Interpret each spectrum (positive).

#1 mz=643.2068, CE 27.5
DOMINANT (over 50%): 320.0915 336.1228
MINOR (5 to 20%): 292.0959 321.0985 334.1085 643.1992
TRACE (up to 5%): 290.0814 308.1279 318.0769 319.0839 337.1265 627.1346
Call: Formula candidates: C38H31N2O8+, score 0.17.

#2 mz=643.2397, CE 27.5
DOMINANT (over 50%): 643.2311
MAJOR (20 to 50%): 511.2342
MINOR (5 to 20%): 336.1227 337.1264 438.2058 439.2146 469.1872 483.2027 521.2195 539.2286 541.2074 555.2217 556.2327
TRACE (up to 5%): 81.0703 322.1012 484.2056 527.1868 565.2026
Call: By mass alone: 81.0703 C6H9+.

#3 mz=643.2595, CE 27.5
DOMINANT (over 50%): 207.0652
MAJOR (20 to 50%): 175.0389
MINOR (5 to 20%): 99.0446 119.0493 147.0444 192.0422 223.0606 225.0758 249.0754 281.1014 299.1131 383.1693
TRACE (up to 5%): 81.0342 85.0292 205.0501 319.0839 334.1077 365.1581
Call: Ion C30H43O15+, likely [M+H]+ of C30H42O15; structure open. (p = 0.82).
Peak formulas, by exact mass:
99.0446 C5H7O2+
119.0493 C8H7O+
147.0444 C9H7O2+
175.0389 C10H7O3+
207.0652 C11H11O4+
223.0606 C11H11O5+
225.0758 C11H13O5+
249.0754 C13H13O5+
281.1014 C14H17O6+
299.1131 C14H19O7+
383.1693 C19H27O8+

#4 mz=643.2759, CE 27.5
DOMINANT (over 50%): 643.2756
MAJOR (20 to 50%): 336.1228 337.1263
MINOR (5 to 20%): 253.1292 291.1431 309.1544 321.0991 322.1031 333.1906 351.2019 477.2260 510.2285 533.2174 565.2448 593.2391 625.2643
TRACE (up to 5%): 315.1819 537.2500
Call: Mass differences fit H2O to 625.2643. Formula candidates: C35H39N4O8+, score 0.37.

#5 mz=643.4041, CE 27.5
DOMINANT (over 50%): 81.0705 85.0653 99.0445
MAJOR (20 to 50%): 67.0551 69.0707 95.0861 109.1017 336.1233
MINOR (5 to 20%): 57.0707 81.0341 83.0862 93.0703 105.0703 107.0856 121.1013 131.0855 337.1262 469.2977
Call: By mass alone: 131.0855 C10H11+, 121.1013 C9H13+, 109.1017 C8H13+, 107.0856 C8H11+, 105.0703 C8H9+, 99.0445 C5H7O2+, 95.0861 C7H11+, 93.0703 C7H9+, 85.0653 C5H9O+, 83.0862 C6H11+, 81.0705 C6H9+, 81.0341 C5H5O+.

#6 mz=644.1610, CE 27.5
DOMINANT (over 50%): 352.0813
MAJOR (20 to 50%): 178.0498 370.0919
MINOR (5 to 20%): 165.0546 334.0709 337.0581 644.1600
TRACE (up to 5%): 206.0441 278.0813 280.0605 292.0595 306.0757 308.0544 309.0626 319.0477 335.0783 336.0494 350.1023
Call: Formula candidates: C30H30NO15+, score 0.83. Under C30H30NO15+: peaks explained: 370.0919 C19H16NO7+, 352.0813 C19H14NO6+, 334.0709 C19H12NO5+, 306.0757 C18H12NO4+, 178.0498 C9H8NO3+, 165.0546 C9H9O3+.

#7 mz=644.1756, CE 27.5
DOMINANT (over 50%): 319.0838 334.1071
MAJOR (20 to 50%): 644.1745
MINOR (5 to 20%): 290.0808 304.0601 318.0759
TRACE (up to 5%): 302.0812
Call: Formula candidates: C34H30NO12+, score 0.48.

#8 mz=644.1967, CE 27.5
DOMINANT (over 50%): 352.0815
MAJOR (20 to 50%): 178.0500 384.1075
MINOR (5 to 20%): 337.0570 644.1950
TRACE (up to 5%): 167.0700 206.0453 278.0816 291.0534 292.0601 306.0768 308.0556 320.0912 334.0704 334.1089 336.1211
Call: Formula candidates: C31H34NO14+, score 0.71. Under C31H34NO14+: fragment formulas: 384.1075 C20H18NO7+, 352.0815 C19H14NO6+, 337.0570 C15H13O9+, 334.0704 C19H12NO5+, 320.0912 C19H14NO4+, 178.0500 C9H8NO3+.

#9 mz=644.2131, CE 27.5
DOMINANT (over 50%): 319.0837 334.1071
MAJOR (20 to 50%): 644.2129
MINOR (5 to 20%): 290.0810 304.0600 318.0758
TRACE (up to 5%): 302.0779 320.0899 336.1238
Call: Formula candidates: C35H34NO11+, score 0.55. Under C35H34NO11+: main product ions: 334.1071 C20H16NO4+, 318.0758 C19H12NO4+, 304.0600 C18H10NO4+, 290.0810 C18H12NO3+.

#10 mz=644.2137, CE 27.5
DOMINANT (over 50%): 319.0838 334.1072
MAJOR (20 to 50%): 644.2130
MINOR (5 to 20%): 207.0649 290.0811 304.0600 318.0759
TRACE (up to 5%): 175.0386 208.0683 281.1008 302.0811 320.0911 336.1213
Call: Formula candidates: C35H34NO11+, score 0.35.

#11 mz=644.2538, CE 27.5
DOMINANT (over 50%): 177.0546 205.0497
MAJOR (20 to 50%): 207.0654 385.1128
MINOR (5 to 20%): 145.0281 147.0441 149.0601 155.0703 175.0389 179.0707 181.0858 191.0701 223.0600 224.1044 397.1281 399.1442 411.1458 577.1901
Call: Tentative composition C29H42NO15+. (p = 0.58).
Peak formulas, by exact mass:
145.0281 C9H5O2+
147.0441 C9H7O2+
149.0601 C9H9O2+
155.0703 C8H11O3+
175.0389 C10H7O3+
177.0546 C10H9O3+
179.0707 C10H11O3+
181.0858 C10H13O3+
191.0701 C11H11O3+
205.0497 C11H9O4+
207.0654 C11H11O4+
223.0600 C11H11O5+
224.1044 C12H16O4+•
385.1128 C17H21O10+
577.1901 C28H33O13+

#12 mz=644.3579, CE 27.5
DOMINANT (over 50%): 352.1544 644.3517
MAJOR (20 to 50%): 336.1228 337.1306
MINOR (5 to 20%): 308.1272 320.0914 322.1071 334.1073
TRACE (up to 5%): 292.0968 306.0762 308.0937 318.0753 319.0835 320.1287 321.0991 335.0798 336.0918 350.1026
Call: Formula candidates: C39H50NO7+, score 0.49.

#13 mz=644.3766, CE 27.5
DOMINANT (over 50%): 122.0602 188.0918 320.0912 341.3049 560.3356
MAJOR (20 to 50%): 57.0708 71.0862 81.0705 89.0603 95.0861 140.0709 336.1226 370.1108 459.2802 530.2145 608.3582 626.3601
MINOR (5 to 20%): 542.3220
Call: Ion C29H59NO12P+, likely [M+H]+ of C29H58NO12P; structure open. (p = 0.79).
Peak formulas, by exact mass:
57.0708 C4H9+
71.0862 C5H11+
81.0705 C6H9+
89.0603 C4H9O2+
95.0861 C7H11+
122.0602 C7H8NO+
140.0709 C7H10NO2+
188.0918 C8H14NO4+
341.3049 C21H41O3+
370.1108 C9H25NO12P+
560.3356 C28H51NO8P+
608.3582 C29H55NO10P+
Ranked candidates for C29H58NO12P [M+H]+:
CCCCCCCCCCCCCCCCCC(=O)OCC(O)COP(=O)(O)OCCNCC1(O)OCC(O)C(O)C1O (0.29)
CCCCCCCCCCCCCCCCCC(=O)OC(CO)COP(=O)(O)OCCNCC1(O)OCC(O)C(O)C1O (0.19)
not listed (0.52)

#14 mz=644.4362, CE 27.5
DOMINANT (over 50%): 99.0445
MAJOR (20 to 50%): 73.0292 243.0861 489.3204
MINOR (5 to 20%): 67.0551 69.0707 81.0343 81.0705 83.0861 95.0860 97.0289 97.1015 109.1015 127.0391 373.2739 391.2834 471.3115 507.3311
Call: By mass alone: 127.0391 C6H7O3+, 109.1015 C8H13+, 99.0445 C5H7O2+, 97.1015 C7H13+, 97.0289 C5H5O2+, 95.0860 C7H11+, 83.0861 C6H11+, 81.0705 C6H9+, 73.0292 C3H5O2+.

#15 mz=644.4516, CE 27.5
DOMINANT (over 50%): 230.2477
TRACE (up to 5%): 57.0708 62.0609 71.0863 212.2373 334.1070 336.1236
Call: Formula candidates: C38H62NO7+, score 0.72. The first would be C38H61NO7 as [M+H]+. Under C38H62NO7+: peaks explained: 230.2477 C14H32NO+, 212.2373 C14H30N+.

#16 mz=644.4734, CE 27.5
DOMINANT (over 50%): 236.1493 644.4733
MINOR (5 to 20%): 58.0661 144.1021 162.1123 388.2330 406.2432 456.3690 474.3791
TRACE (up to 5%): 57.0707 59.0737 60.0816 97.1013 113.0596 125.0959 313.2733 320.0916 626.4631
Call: Tentative composition C35H66NO9+.
Peak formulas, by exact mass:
58.0661 C3H8N+
144.1021 C7H14NO2+
162.1123 C7H16NO3+
236.1493 C10H22NO5+
388.2330 C19H34NO7+
406.2432 C19H36NO8+
456.3690 C26H50NO5+
474.3791 C26H52NO6+
644.4733 C35H66NO9+ precursor

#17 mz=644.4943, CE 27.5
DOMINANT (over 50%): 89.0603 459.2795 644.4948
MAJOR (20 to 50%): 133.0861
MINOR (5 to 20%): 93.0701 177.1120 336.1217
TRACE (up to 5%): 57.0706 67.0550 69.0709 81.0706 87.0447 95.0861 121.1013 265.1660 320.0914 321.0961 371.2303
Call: Ion C32H70NO11+, likely [M+NH4]+ of C32H66O11; structure open. Likely class: Organooxygen compounds. (p = 0.87).
Peak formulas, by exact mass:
89.0603 C4H9O2+
93.0701 C7H9+
95.0861 C7H11+
133.0861 C6H13O3+
177.1120 C8H17O4+
459.2795 C20H43O11+
644.4948 C32H70NO11+ precursor
Ranked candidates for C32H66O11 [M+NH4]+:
CCCCCCCCCCCCOCCOCCOCCOCCOCCOCCOCCOCCOCCOCCO (0.37)
CC(C)CC(C)CC(CC(C)C)OCCOCCOCCOCCOCCOCCOCCOCCOCCOCCO (0.06)
CCCCCCCCCCC(C)OCCOCCOCCOCCOCCOCCOCCOCCOCCOCCO (in silico) (0.04)
not listed (0.53)

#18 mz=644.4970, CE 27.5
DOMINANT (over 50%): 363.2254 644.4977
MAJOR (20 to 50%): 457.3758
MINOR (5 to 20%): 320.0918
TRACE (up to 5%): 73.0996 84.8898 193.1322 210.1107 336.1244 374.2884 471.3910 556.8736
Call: Ion C36H67N3NaO5+, likely [M+Na]+ of C36H67N3O5; structure open. (p = 0.87).
Peak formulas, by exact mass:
193.1322 C9H18N2NaO+
210.1107 C9H17NNaO3+
363.2254 C18H32N2NaO4+
457.3758 C27H50N2NaO2+
644.4977 C36H67N3NaO5+ precursor

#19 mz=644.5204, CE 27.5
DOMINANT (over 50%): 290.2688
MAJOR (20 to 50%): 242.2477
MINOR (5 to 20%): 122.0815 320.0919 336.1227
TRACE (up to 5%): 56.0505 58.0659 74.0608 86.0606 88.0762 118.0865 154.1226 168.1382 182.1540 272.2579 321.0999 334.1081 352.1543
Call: By mass alone: 122.0815 C4H12NO3+. Formula candidates: C35H70N3O7+, score 0.13.

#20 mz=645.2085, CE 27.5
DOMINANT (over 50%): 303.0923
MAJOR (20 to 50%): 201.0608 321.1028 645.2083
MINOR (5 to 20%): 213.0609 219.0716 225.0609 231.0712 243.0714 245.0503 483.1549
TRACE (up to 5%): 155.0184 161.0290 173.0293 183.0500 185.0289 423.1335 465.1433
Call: Mass differences fit C6H10O5 to 483.1549, C12H20O10 to 321.1028.

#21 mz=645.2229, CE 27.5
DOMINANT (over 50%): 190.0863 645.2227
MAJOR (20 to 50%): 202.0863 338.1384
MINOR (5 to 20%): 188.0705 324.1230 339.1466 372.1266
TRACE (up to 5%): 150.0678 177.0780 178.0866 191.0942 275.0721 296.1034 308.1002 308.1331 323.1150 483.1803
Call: Formula candidates: C38H33N2O8+, score 0.21.

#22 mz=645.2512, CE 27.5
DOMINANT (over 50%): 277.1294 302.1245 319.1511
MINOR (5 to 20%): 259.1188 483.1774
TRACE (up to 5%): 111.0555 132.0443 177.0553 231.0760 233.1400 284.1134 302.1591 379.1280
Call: Formula candidates: C28H41N2O15+, score 0.10; C27H42N4O12P+, score 0.10.

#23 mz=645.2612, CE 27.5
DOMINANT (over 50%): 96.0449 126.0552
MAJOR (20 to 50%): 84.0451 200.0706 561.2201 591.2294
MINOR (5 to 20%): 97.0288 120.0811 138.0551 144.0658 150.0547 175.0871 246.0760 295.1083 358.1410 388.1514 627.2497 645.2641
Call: Mass differences fit H2O to 627.2497, 3 H2O to 591.2294. By mass alone: 144.0658 C6H10NO3+, 138.0551 C7H8NO2+, 126.0552 C6H8NO2+, 120.0811 C8H10N+, 97.0288 C5H5O2+, 96.0449 C5H6NO+, 84.0451 C4H6NO+. Often a marker: 84.0451 (glutamate or glutamine fragment); isomers are possible. Formula candidates: C27H41N4O14+, score 0.17.

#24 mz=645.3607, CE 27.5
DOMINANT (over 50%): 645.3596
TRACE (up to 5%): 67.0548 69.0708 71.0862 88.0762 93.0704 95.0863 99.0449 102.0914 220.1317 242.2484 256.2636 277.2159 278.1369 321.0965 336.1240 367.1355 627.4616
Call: By mass alone: 102.0914 C5H12NO+, 93.0704 C7H9+, 88.0762 C4H10NO+, 71.0862 C5H11+, 67.0548 C5H7+.

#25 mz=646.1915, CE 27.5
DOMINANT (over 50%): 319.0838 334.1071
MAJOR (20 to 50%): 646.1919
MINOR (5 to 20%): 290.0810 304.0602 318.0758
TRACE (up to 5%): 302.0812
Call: Formula candidates: C34H32NO12+, score 0.53. Under C34H32NO12+: assigned ions: 334.1071 C20H16NO4+, 318.0758 C19H12NO4+, 304.0602 C18H10NO4+, 290.0810 C18H12NO3+.

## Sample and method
Study organism: Coptis chinensis
MS platform: Q Exactive
Title: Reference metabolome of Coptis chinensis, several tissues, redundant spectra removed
